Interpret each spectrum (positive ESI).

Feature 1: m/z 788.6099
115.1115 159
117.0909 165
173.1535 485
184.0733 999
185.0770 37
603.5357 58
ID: Small ions: 173.1535 C10H21O2+, 117.0909 C6H13O2+, 115.1115 C7H15O+. tR 20.1 min.

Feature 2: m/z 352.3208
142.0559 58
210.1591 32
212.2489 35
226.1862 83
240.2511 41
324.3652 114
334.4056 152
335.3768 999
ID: Tentative composition C22H42NO2+. Much of the strong signal is not assigned to this ion. tR 20.1 min.

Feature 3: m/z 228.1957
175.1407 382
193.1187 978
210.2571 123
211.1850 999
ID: Composition C13H26NO2+; not identified further. This scan alone may not settle the call. Much of the strong signal is not assigned to this ion. tR 20.2 min.

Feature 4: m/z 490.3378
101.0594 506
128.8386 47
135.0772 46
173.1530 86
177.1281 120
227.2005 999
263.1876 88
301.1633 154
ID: Candidate ion formulas, none certain: C25H48NO8+ (score 0.56, explains 78%). Small ions: 101.0594 C5H9O2+. tR 20.4 min.

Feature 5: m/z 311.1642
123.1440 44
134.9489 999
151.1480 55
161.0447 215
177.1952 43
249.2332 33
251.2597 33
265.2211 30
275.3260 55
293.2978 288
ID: Composition C20H23O3+; not identified further. This scan alone may not settle the call. Much of the strong signal is not assigned to this ion. tR 19.9 min.

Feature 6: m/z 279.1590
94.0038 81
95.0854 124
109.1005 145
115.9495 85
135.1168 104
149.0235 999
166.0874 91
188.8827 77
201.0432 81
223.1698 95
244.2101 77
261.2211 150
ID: C16H23O4+; most likely C16H22O4 as [M+H]+. No structure assigned. Likely class: Benzene and substituted derivatives. (p = 0.93). tR 20.7 min.
Ranked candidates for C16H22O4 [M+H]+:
- 30% Dibutyl phthalate, CCCCOC(=O)c1ccccc1C(=O)OCCCC
- 7% Diisobutyl phthalate, CC(C)COC(=O)c1ccccc1C(=O)OCC(C)C
- 5% MEHP, CCCCC(CC)COC(=O)c1ccccc1C(=O)O
- 58% other

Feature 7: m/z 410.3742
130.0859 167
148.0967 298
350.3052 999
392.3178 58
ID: Candidate ion formulas, none certain: C24H48N3O2+ (score 0.16, explains 52%). Small ions: 148.0967 C6H14NO3+, 130.0859 C6H12NO2+. tR 20.5 min.

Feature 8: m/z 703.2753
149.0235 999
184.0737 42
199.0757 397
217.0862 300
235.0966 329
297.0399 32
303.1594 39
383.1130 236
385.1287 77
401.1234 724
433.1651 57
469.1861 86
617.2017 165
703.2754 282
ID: Candidate ion formulas, none certain: C39H43O12+ (score 0.53, explains 100%). The first would be C39H42O12 as [M+H]+. tR 20.9 min.

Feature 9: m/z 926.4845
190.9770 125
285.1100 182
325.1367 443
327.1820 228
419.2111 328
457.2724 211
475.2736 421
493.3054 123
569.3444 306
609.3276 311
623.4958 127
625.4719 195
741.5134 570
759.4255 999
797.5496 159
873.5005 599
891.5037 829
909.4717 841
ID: Composition C57H68NO10+; not identified further. This scan alone may not settle the call. tR 20.5 min.

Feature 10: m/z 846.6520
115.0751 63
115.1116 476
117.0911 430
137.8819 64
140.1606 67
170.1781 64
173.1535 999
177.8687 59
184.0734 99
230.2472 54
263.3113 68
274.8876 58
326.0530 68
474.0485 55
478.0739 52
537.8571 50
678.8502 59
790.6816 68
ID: Main product ions: 173.1535 C10H21O2+, 117.0911 C6H13O2+, 115.1116 C7H15O+, 115.0751 C6H11O2+. Tentative composition C43H92NO14+. (p = 0.70). tR 21.1 min.
Ranked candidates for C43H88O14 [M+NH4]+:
- 13% CCCCOCC(C)OCC(C)OCC(C)OCC(C)OCC(C)OCC(C)OCC(C)OCC(C)OCC(C)OCC(C)OCC(C)OCC(C)OCC(C)O (in silico)
- 7% CCCCOC(C)COC(C)COC(C)COC(C)COC(C)COC(C)COC(C)COC(C)COC(C)COC(C)COC(C)COC(C)COC(C)CO
- 4% CCCCOCCCOCCCOCCCOCCCOCCCOCCCOCCCOCCCOCCCOCCCOCCCOCCCOCCCO
- 76% other

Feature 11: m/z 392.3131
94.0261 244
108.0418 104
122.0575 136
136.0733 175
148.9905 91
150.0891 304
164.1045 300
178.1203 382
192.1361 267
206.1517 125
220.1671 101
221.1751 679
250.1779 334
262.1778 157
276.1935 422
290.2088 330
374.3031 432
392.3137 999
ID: Candidate ion formulas, none certain: C22H43NNaO3+ (score 0.17, explains 94%). Neutral losses: H2O to 374.3031. tR 20.1 min.

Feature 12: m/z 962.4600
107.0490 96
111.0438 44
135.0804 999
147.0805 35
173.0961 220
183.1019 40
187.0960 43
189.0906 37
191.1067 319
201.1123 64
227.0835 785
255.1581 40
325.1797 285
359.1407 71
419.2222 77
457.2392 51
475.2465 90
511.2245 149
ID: Small ions: 135.0804 C9H11O+, 107.0490 C7H7O+. tR 20.6 min.

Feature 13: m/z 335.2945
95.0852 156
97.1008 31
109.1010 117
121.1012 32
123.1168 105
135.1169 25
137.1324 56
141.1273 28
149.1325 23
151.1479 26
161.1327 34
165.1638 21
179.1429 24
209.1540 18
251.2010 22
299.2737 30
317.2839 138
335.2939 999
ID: C22H39O2+; most likely C22H38O2 as [M+H]+. No structure assigned. Likely class: Fatty Acyls. (p = 0.85). tR 20.6 min.

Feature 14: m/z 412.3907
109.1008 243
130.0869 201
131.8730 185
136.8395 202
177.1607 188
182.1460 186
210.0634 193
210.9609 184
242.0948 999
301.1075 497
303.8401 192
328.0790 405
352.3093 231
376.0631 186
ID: Small ions: 130.0869 C6H12NO2+, 109.1008 C8H13+. tR 20.3 min.

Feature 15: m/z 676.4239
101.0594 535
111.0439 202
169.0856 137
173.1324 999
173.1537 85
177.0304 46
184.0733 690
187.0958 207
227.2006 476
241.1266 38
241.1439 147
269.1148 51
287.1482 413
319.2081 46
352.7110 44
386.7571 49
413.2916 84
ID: Small ions: 173.1537 C10H21O2+, 173.1324 C13H17+, 111.0439 C6H7O2+, 101.0594 C5H9O2+. tR 21.3 min.

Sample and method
Source: Homo sapiens
MS platform: LTQ Orbitrap Velos
Preparation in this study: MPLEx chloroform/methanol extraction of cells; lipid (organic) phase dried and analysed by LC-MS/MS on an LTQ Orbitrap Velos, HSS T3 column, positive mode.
Study design: Primary human lung fibroblasts were infected with recombinant MERS coronavirus (icMERS-CoV) or mock-infected, and cells were collected over a 0 to 48 h time course for lipidomics. The design compares infected with time-matched mock cells, with five replicates per condition.
Treatment: icMERS-CoV infection
Material: primary lung fibroblasts
Method: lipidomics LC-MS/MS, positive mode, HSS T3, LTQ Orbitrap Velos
Time: 12 h
Project: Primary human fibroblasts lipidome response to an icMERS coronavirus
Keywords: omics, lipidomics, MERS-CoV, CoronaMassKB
